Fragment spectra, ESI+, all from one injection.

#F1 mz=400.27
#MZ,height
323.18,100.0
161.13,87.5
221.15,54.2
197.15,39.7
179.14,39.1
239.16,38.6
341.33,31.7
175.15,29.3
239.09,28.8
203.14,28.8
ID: Composition C21H38NO6+; not identified further. Likely class: Fatty Acyls. This scan alone may not settle the call. (p = 0.97). tR 7.5 min.

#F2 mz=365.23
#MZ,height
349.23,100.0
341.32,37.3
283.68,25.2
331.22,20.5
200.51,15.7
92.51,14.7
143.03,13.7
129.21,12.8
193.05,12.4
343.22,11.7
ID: Composition C21H33O5+; not identified further. This scan alone may not settle the call. tR 7.3 min.

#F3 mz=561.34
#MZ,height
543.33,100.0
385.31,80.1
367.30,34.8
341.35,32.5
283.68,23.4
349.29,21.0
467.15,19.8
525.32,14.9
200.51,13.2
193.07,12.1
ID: Best ion formula, uncertain: C32H49O8+. This scan alone may not settle the call. (p = 0.68). tR 8.3 min.

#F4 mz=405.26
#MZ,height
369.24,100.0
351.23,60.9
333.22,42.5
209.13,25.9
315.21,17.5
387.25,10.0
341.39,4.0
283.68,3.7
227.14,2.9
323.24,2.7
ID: Likely formula C24H36O5 ([M+H]+, ion C24H37O5+). This scan alone may not settle the call. (p = 0.71). tR 8.6 min.
Structure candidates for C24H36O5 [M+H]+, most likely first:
  7alpha,12alpha-dihydroxy-3-oxochol-4-en-24-oate, CC(CCC(=O)O)C1CCC2C3C(O)CC4=CC(=O)CCC4(C)C3CC(O)C12C 0.05
  3alpha,12alpha-Dihydroxy-6-oxo-5beta-chol-7-en-24-oic Acid, CC(CCC(=O)O)C1CCC2C3=CC(=O)C4CC(O)CCC4(C)C3CC(O)C21C 0.03
  CC(CCC(=O)O)C1CC(=O)C2=C3CCC4CC(O)CCC4(C)C3CC(O)C21C 0.03
  none of these 0.89

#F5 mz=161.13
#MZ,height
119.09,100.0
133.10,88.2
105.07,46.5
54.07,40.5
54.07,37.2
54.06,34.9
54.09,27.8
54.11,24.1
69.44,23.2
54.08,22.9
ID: Composition C12H17+; not identified further. This scan alone may not settle the call. tR 8.4 min.

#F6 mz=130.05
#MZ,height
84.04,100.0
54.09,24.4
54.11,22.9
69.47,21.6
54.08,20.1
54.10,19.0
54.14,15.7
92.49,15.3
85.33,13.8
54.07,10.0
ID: Composition C5H8NO3+; not identified further. This scan alone may not settle the call. tR 7.0 min.

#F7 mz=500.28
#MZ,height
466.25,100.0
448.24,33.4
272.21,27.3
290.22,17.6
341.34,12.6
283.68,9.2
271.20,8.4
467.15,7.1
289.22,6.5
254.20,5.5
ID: Composition C25H42NO9+; not identified further. This scan alone may not settle the call. tR 7.4 min.

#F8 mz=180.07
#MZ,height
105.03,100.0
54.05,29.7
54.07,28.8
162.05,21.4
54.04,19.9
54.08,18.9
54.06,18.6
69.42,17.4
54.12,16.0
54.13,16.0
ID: Best ion formula, uncertain: C9H10NO3+. This scan alone may not settle the call. tR 8.2 min.

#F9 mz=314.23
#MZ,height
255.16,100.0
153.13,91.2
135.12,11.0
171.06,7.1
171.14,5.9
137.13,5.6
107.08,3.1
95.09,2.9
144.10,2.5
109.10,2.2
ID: Composition C17H32NO4+; not identified further. This scan alone may not settle the call. (p = 0.95). tR 7.7 min.

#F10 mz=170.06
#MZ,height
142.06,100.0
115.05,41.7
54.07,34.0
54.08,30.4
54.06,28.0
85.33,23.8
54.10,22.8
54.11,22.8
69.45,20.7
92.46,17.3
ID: Best ion formula, uncertain: C11H8NO+. This scan alone may not settle the call. tR 7.1 min.

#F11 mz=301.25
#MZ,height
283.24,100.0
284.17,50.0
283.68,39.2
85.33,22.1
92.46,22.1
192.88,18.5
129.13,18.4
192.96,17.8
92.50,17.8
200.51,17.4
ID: Composition C21H33O+; not identified further. This scan alone may not settle the call. tR 8.5 min.

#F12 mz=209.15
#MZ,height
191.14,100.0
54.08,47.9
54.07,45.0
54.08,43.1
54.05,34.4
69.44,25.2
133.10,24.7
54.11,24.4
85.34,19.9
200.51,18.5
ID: Composition C13H21O2+; not identified further. This scan alone may not settle the call. tR 7.8 min.

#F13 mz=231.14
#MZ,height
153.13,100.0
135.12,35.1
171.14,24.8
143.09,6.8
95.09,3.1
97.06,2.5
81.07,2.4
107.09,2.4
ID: Composition C12H23O2S+; not identified further. This scan alone may not settle the call. (p = 0.95). tR 7.6 min.

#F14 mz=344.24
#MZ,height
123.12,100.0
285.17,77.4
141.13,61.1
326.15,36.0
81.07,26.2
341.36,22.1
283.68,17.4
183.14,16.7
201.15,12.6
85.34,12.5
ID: Composition C18H34NO5+; not identified further. This scan alone may not settle the call. (p = 0.97). tR 7.6 min.

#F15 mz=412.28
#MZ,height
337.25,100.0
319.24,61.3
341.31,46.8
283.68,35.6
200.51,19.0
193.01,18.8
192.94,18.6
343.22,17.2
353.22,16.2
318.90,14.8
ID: Best ion formula, uncertain: C26H38NO3+. Another ion of the same compound would help confirm this. tR 8.0 min.

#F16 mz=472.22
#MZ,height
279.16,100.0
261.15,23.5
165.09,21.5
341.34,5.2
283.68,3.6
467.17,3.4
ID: Likely formula C22H30O10 ([M+NH4]+, ion C22H34NO10+). This scan alone may not settle the call. (p = 0.77). tR 7.0 min.
Structure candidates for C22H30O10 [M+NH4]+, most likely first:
  alpha-CEHC glucuronide, Cc1c(C)c2c(c(C)c1OC1OC(C(=O)O)C(O)C(O)C1O)CCC(C)(CCC(=O)O)O2 0.13
  none of these 0.87

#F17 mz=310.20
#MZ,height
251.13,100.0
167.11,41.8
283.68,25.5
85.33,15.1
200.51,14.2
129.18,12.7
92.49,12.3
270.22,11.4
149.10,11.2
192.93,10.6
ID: Best ion formula, uncertain: C17H28NO4+. This scan alone may not settle the call. (p = 0.90). tR 6.9 min.

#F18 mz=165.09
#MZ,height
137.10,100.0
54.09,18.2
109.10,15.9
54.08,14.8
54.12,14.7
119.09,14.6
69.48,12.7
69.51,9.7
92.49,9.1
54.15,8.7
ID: Composition C10H13O2+; not identified further. This scan alone may not settle the call. (p = 0.97). tR 7.0 min.

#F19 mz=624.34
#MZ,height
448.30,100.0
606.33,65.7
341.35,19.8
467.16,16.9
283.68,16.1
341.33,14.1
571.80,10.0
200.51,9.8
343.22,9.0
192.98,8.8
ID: Best ion formula, uncertain: C32H50NO11+. This scan alone may not settle the call. (p = 0.78). tR 8.0 min.

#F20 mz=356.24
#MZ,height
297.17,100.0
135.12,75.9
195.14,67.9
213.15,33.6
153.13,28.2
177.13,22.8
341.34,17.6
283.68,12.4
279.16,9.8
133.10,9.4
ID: Composition C19H34NO5+; not identified further. This scan alone may not settle the call. (p = 0.96). tR 6.9 min.

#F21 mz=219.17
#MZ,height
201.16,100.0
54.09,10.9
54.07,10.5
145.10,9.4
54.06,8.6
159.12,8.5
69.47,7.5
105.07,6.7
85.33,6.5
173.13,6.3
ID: Best ion formula, uncertain: C15H23O+. Another ion of the same compound would help confirm this. (p = 0.69). tR 7.7 min.

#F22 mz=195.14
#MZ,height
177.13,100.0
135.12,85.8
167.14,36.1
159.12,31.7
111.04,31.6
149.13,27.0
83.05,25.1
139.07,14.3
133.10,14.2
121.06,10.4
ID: Composition C12H19O2+; not identified further. This scan alone may not settle the call. (p = 0.98). tR 7.3 min.

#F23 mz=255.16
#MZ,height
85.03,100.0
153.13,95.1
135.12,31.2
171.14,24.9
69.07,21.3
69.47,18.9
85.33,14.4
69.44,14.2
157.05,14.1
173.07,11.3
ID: Likely formula C14H22O4 ([M+H]+, ion C14H23O4+). This scan alone may not settle the call. (p = 0.70). tR 8.0 min.

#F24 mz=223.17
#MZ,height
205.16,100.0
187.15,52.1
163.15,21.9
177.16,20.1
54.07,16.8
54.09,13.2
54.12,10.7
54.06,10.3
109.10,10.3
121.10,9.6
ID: Composition C14H23O2+; not identified further. This scan alone may not settle the call. (p = 0.97). tR 7.6 min.
Structure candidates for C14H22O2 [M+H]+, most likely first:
  5-[(4-propan-2-ylcyclohexen-1-yl)methyl]oxolan-2-one, CC(C)C1CC=C(CC2CCC(=O)O2)CC1 0.04
  5-[2-(4-methylcyclohex-3-en-1-yl)propyl]oxolan-2-one, CC1=CCC(C(C)CC2CCC(=O)O2)CC1 0.04
  CC1CCC2(O)C(=O)CCC3C(C12)C3(C)C 0.03
  none of these 0.89

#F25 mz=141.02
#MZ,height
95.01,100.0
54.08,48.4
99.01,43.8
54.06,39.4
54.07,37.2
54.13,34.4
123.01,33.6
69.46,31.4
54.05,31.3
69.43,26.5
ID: Best ion formula, uncertain: C6H5O4+. Another ion of the same compound would help confirm this. tR 8.3 min.

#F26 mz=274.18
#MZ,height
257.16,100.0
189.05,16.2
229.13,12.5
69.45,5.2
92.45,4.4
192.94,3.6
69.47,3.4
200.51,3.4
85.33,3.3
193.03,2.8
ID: Best ion formula, uncertain: C14H28NO2S+. This scan alone may not settle the call. (p = 0.75). tR 8.2 min.

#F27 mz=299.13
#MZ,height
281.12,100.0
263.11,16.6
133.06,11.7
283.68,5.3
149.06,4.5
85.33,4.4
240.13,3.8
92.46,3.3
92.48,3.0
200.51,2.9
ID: Composition C18H19O4+; not identified further. This scan alone may not settle the call. (p = 0.93). tR 6.8 min.

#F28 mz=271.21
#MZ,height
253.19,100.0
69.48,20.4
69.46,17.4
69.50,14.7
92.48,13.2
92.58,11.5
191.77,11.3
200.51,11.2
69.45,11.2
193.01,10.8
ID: Best ion formula, uncertain: C19H27O+. This scan alone may not settle the call. tR 7.4 min.

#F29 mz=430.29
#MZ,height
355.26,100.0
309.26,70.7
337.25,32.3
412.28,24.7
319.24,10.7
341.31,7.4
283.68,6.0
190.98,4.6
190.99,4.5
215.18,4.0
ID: Best ion formula, uncertain: C26H40NO4+. This scan alone may not settle the call. (p = 0.90). tR 8.1 min.

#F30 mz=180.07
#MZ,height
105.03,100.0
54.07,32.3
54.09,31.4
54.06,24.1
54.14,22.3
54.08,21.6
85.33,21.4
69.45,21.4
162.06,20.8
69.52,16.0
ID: Composition C9H10NO3+; not identified further. This scan alone may not settle the call. tR 7.3 min.

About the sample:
Sample origin: Homo sapiens
Mass spectrometer: LTQ Orbitrap
Treatment: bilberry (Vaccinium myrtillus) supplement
Time: 0 min
Method: positive ionization, DDA, LTQ Orbitrap
Material: urine
Dataset: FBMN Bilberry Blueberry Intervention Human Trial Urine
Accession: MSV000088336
